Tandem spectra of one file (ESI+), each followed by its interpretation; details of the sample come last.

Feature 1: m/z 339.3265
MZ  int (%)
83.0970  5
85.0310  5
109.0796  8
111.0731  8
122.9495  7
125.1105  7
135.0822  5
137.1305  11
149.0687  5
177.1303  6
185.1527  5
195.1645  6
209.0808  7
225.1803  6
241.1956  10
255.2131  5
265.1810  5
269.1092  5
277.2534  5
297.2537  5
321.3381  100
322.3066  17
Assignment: Ion formula C22H43O2+; adduct and structure open. This scan alone may not settle the call. Much of the strong signal is not assigned to this ion. Retention 32.9 min.

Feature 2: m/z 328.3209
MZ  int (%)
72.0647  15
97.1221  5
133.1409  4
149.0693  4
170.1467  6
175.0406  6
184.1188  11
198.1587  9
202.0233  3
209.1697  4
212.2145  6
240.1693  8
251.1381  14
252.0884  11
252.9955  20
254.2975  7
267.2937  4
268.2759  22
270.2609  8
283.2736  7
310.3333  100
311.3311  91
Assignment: Best ion formula, uncertain: C20H42NO2+. Retention 33.0 min.

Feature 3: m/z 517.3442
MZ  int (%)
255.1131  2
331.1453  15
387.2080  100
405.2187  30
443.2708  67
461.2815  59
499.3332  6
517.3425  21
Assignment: Precursor loses C4H8 to 461.2815. Tentative formulas, best first: C33H45N2O3+ (score 0.10, explains 93%). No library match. Retention 33.0 min.

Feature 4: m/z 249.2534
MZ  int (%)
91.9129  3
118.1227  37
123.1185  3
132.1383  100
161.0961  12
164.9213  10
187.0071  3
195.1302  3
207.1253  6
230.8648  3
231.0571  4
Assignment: Small ions: 132.1383 C7H18NO+, 118.1227 C6H16NO+. Formula: undetermined. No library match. Retention 33.0 min.

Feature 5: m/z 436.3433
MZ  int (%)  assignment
92.8600  3
107.9248  3
149.0233  100  C8H5O3+
151.0118  8
152.0191  5
153.0291  4
166.1224  6  C10H16NO+
167.0339  15  C8H7O4+
178.0168  3
184.0726  4
278.9621  3
349.1991  19
392.2412  16
393.8182  3
425.0490  3
Assignment: Best ion formula, uncertain: C26H46NO4+. This scan alone may not settle the call. (p = 0.80). Retention 33.1 min.
Ranked candidates for C26H42O4 [M+NH4]+: Dinonyl phthalate, CCCCCCCCCOC(=O)c1ccccc1C(=O)OCCCCCCCCC, p=0.08 | 2-octadecoxycarbonylbenzoic acid, CCCCCCCCCCCCCCCCCCOC(=O)c1ccccc1C(=O)O, p=0.06 | 2-(16-methylheptadecan-7-yloxycarbonyl)benzoic acid, CCCCCCC(CCCCCCCCC(C)C)OC(=O)c1ccccc1C(=O)O, p=0.04 | 2-(16-methylheptadecan-5-yloxycarbonyl)benzoic acid, CCCCC(CCCCCCCCCCC(C)C)OC(=O)c1ccccc1C(=O)O, p=0.03 | 2-octadecan-5-yloxycarbonylbenzoic acid, CCCCCCCCCCCCCC(CCCC)OC(=O)c1ccccc1C(=O)O, p=0.03 | something else, p=0.76

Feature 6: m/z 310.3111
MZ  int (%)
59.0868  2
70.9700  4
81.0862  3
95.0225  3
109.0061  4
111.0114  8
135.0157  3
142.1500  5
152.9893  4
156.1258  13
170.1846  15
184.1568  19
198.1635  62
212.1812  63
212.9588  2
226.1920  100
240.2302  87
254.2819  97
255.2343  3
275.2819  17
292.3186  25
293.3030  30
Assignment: Best ion formula, uncertain: C20H40NO+. This scan alone may not settle the call. Much of the strong signal is not assigned to this ion. Retention 33.1 min.

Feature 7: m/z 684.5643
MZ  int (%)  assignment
97.1010  10  C7H13+
111.0708  2
111.1165  5  C8H15+
117.0907  12  C6H13O2+
120.1110  3
133.0859  100
151.0678  3
177.1122  25
184.0117  2
201.9901  3
221.0847  4
268.0621  3
341.0159  5
359.0255  4
375.7720  3
385.9192  2
547.1686  3
560.2278  2
645.2316  3
Assignment: [M+NH4]+ of C36H74O10; a weak lead is CCCCCCCCCCCCCCCCCCOCCOCCOCCOCCOCCOCCOCCOCCOCCO or something close to it. Likely class: Organooxygen compounds. (p = 0.61). Retention 33.2 min.
Ranked candidates for C36H74O10 [M+NH4]+: CCCCCCCCCCCCCCCCCCOCCOCCOCCOCCOCCOCCOCCOCCOCCO, p=0.61 | something else, p=0.39

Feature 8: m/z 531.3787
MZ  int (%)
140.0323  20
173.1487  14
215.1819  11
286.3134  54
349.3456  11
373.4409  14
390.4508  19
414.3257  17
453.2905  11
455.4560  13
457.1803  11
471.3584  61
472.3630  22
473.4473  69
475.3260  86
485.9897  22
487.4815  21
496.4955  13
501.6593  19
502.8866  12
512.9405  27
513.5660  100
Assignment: Precursor loses C2H4O2 to 471.3584. Formula: undetermined. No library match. Retention 33.5 min.

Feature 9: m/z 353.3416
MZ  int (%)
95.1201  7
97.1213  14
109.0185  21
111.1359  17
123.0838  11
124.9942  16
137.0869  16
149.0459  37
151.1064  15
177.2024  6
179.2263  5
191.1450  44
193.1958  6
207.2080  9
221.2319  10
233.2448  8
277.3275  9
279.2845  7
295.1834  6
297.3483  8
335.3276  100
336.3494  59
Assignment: Ion formula C23H45O2+; adduct and structure open. This scan alone may not settle the call. Much of the strong signal is not assigned to this ion. Retention 33.5 min.

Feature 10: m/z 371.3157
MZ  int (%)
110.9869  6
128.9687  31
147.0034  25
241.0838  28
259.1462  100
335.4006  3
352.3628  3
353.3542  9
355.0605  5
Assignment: Ion formula C22H43O4+; adduct and structure open. This scan alone may not settle the call. Much of the strong signal is not assigned to this ion. Retention 33.6 min.

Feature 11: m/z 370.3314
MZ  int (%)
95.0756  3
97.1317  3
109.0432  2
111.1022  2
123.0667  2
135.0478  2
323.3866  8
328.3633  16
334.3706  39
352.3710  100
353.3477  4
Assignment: Ion formula C22H44NO3+; adduct and structure open. This scan alone may not settle the call. Much of the strong signal is not assigned to this ion. Retention 33.6 min.

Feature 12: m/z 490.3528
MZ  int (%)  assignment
149.0758  3
151.0796  8
237.0812  2
311.2975  3
329.1721  19
371.3006  3
383.4119  2
405.4063  6
430.3760  2
446.2405  3
454.3440  4
455.4059  23
458.4158  3
471.7549  4
472.3747  23
473.3497  100  C29H47NO4+•
481.4167  4
483.9148  4
Assignment: Best ion formula, uncertain: C29H48NO5+. (p = 0.61). Retention 33.6 min.

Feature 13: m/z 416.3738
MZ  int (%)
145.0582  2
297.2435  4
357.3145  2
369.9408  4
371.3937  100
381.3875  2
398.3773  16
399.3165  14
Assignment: Best ion formula, uncertain: C24H50NO4+. Much of the strong signal is not assigned to this ion. Retention 33.6 min.

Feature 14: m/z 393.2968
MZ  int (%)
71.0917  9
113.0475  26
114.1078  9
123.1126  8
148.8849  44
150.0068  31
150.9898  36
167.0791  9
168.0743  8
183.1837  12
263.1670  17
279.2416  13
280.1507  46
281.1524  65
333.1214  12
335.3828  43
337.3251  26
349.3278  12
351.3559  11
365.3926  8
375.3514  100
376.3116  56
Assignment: Best ion formula, uncertain: C22H42NaO4+. Another ion of the same compound would help confirm this. Much of the strong signal is not assigned to this ion. Retention 33.6 min.

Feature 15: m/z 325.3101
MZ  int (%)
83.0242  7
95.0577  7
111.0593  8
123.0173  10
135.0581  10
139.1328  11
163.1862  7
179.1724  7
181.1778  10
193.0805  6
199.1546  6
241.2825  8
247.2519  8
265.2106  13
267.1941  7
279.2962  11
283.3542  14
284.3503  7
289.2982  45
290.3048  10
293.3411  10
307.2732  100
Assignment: Ion formula C21H41O2+; adduct and structure open. This scan alone may not settle the call. Much of the strong signal is not assigned to this ion. Retention 33.7 min.

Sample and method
Organism or sample type: Homo sapiens
Instrument: LTQ Orbitrap Velos
Treatment: icMERS-CoV infection
Material: primary lung fibroblasts
Time: 12 h
Method: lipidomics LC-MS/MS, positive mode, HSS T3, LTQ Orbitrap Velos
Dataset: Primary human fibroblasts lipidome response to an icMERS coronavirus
